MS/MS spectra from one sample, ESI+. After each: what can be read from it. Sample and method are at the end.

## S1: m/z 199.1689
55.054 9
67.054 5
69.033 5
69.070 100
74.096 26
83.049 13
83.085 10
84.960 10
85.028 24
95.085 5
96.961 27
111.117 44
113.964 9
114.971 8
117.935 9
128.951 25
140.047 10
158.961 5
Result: Ion C12H23O2+, likely [M+H]+ of C12H22O2; structure open. It comes off at 1.6 min.
Annotated peaks: 55.054 = C4H7+; 67.054 = C5H7+; 69.033 = C4H5O+; 69.070 = C5H9+; 83.049 = C5H7O+; 83.085 = C6H11+; 85.028 = C4H5O2+; 95.085 = C7H11+; 111.117 = C8H15+

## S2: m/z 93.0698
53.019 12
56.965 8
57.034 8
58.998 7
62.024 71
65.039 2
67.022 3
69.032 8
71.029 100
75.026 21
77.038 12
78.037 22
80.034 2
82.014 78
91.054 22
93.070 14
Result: Best ion formula, uncertain: C7H9+. Much of the strong signal is not assigned to this ion. It comes off at 1.5 min.

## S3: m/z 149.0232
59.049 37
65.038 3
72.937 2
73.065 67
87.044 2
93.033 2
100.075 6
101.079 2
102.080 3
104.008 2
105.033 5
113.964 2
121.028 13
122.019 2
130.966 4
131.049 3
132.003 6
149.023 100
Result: Ion formula C8H5O3+; adduct and structure open. This scan alone may not settle the call. It comes off at 1.6 min.

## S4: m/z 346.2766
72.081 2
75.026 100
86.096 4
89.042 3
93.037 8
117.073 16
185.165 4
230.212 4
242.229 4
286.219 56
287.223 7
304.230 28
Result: Precursor loses C3H6 to 304.230. Ranked ion formulas (unconfirmed): C19H40NO2S+ (78% of fragment height). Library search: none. It comes off at 1.6 min.

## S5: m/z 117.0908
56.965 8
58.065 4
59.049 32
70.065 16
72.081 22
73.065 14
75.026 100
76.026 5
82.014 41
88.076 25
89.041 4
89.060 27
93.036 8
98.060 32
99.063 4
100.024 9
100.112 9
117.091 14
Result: Precursor loses C2H4 to 89.060. Fragments with one fitting formula: 89.060 C4H9O2+, 88.076 C4H10NO+, 73.065 C4H9O+, 72.081 C4H10N+, 70.065 C4H8N+, 59.049 C3H7O+. Commonly read as 89.060 (polyethylene glycol unit), 70.065 (proline immonium), though other structures fit. Formula: undetermined. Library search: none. It comes off at 1.6 min.

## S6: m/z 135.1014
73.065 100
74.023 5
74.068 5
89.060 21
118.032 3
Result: [M+H]+ of C6H14O3, probably 2-(2-Ethoxyethoxy)ethanol, CCOCCOCCO. It comes off at 1.3 min.
Annotated peaks: 73.065 = C4H9O+ from *CCOCC; 89.060 = C4H9O2+
Chance of each structure for C6H14O3 [M+H]+: 2-(2-Ethoxyethoxy)ethanol, CCOCCOCCO: 80%; something else: 20%

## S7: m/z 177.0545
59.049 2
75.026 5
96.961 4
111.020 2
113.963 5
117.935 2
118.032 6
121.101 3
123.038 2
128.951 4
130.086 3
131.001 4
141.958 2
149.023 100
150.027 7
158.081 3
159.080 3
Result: [M+H-H2O]+ of C10H10O4; probably Monoethyl phthalate, CCOC(=O)c1ccccc1C(=O)O or a near isomer. It comes off at 1.4 min.
Annotated peaks: 149.023 = C8H5O3+
Chance of each structure for C10H10O4 [M+H-H2O]+: Monoethyl phthalate, CCOC(=O)c1ccccc1C(=O)O: 37%; something else: 63%

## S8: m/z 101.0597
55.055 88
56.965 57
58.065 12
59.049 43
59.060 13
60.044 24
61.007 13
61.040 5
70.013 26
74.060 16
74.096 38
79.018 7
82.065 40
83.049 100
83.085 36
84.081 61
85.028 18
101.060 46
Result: Precursor loses H2O to 83.049, C2H2O to 59.049, CH2O2 to 55.055. Fragments with one fitting formula: 85.028 C4H5O2+, 83.049 C5H7O+, 60.044 C2H6NO+, 59.060 C2H7N2+, 59.049 C3H7O+, 55.055 C4H7+. Formula: undetermined. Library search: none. It comes off at 1.7 min.

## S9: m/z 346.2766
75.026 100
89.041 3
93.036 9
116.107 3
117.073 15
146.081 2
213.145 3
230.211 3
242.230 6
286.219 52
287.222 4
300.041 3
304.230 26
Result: Precursor loses C3H6 to 304.230. Ranked ion formulas (unconfirmed): C19H40NO2S+ (71% of fragment height). Top candidate: [M+H]+ of C19H39NO2S. Assuming C19H40NO2S+: fragment formulas: 304.230 C16H34NO2S+, 286.219 C16H32NOS+, 117.073 C6H13S+, 93.036 C3H9OS+, 75.026 C3H7S+. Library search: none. It comes off at 1.3 min.

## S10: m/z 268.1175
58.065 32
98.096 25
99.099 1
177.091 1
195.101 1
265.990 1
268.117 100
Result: Best ion formula, uncertain: C13H18NO5+. It comes off at 1.5 min.
Annotated peaks: 58.065 = C3H8N+; 98.096 = C6H12N+; 268.117 = C13H18NO5+ (precursor)

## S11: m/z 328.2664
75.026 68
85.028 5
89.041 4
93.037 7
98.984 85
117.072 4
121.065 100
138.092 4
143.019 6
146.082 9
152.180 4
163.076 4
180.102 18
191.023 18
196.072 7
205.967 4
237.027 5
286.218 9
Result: Fragments with one fitting formula: 121.065 C8H9O+. Formula: undetermined. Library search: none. It comes off at 1.3 min.

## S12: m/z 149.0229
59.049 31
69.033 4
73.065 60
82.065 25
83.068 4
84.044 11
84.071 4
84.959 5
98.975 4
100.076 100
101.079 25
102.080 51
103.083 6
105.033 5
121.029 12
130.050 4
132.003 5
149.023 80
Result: Ion formula C8H5O3+; adduct and structure open. This scan alone may not settle the call. Much of the strong signal is not assigned to this ion. It comes off at 1.4 min.

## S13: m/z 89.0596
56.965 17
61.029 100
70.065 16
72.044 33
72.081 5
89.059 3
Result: Precursor loses C2H4 to 61.029. Fragments with one fitting formula: 61.029 C2H5O2+. Formula: undetermined. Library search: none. It comes off at 1.6 min.

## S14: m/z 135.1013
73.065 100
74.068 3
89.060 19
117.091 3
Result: [M+H]+ of C6H14O3, probably 2-(2-Ethoxyethoxy)ethanol, CCOCCOCCO. It comes off at 1.5 min.
Annotated peaks: 73.065 = C4H9O+ from *CCOCC; 89.060 = C4H9O2+
Chance of each structure for C6H14O3 [M+H]+: 2-(2-Ethoxyethoxy)ethanol, CCOCCOCCO: 80%; something else: 20%

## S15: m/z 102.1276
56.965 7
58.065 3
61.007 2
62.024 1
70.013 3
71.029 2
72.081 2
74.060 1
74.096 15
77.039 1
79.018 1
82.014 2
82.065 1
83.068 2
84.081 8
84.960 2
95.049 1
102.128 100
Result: Ion C6H16N+, likely [M+H]+ of C6H15N; structure open. It comes off at 1.3 min.

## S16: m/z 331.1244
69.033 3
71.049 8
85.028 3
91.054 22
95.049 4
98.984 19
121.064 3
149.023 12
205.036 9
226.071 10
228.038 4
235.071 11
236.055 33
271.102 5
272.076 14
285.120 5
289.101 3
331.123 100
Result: Fragments with one fitting formula: 95.049 C6H7O+, 91.054 C7H7+, 85.028 C4H5O2+, 71.049 C4H7O+, 69.033 C4H5O+. Commonly read as 91.054 (benzyl or tropylium), though other structures fit. Formula: undetermined. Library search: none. It comes off at 1.6 min.

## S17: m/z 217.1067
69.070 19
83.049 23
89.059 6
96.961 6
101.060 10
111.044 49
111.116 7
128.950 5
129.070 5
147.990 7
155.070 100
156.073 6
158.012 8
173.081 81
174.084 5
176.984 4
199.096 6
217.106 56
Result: Tentatively Lactone G (AA-DEG), O=C1CCCCC(=O)OCCOCCO1 (C10H16O5, [M+H]+). It comes off at 1.6 min.
Annotated peaks: 69.070 = C5H9+; 83.049 = C5H7O+; 89.059 = C4H9O2+; 101.060 = C5H9O2+; 111.044 = C6H7O2+; 111.116 = C8H15+; 155.070 = C8H11O3+; 173.081 = C8H13O4+; 199.096 = C10H15O4+; 217.106 = C10H17O5+ (precursor)
Chance of each structure for C10H16O5 [M+H]+: Lactone G (AA-DEG), O=C1CCCCC(=O)OCCOCCO1: 60%; something else: 40%

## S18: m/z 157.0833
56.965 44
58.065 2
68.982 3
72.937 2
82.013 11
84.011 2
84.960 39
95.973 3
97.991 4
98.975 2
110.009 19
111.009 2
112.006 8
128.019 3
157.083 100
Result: Ion formula C6H14NaO3+; adduct and structure open. Another ion of the same compound would help confirm this. Much of the strong signal is not assigned to this ion. It comes off at 1.2 min.

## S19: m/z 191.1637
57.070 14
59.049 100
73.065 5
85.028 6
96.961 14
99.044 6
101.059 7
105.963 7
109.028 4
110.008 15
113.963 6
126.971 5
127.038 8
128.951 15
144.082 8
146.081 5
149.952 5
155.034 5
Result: Ion C10H23O3+, likely [M+H]+ of C10H22O3; structure open. This scan alone may not settle the call. It comes off at 1.5 min.
Annotated peaks: 57.070 = C4H9+; 59.049 = C3H7O+; 73.065 = C4H9O+; 101.059 = C5H9O2+
Chance of each structure for C10H22O3 [M+H]+: 1-(1-butoxypropan-2-yloxy)propan-2-ol, CCCCOCC(C)OCC(C)O: 9%; 3-(3-butoxypropoxy)propan-1-ol, CCCCOCCCOCCCO (in silico): 9%; 2-(2-butoxypropoxy)propan-1-ol, CCCCOC(C)COC(C)CO: 3%; something else: 79%

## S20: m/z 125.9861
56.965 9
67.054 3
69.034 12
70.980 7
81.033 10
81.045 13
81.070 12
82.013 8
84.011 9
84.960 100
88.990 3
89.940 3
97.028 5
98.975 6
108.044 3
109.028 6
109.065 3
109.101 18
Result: Likely inorganic or metal-containing ion. This scan alone may not settle the call. It comes off at 1.3 min.

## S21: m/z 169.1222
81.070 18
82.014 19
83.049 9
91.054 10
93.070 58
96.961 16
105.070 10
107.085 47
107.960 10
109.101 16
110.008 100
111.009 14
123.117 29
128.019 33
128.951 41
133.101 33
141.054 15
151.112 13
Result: Ion C10H17O2+, likely [M+H]+ of C10H16O2; structure open. Much of the strong signal is not assigned to this ion. It comes off at 1.5 min.

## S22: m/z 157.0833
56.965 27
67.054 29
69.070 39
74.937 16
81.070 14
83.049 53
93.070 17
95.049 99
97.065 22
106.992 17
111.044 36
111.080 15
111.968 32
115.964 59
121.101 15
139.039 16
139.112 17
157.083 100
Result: Best ion formula, uncertain: C6H14NaO3+. It comes off at 1.6 min.

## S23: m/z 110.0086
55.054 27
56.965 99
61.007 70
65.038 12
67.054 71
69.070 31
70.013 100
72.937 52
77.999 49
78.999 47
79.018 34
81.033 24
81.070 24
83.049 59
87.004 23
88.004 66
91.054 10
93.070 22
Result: Formula: undetermined. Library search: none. It comes off at 1.5 min.

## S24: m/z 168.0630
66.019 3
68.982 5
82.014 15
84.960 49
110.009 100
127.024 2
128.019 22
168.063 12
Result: Ion formula C6H11NNaO3+; adduct and structure open. Another ion of the same compound would help confirm this. Much of the strong signal is not assigned to this ion. It comes off at 1.2 min.

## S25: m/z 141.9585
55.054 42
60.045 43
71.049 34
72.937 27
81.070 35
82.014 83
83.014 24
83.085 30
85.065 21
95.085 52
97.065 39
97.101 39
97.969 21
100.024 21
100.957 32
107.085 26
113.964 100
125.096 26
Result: Probably not a sample metabolite as such: iron adduct ion, FeC3H4NO2+. It comes off at 1.6 min.

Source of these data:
Organisms in the study include: Aspergillaceae sp., Meruliaceae sp.
Instrument: Q Exactive Plus
Extract: 50/50 methanol/water
Material: unwetted wood shavings
Study: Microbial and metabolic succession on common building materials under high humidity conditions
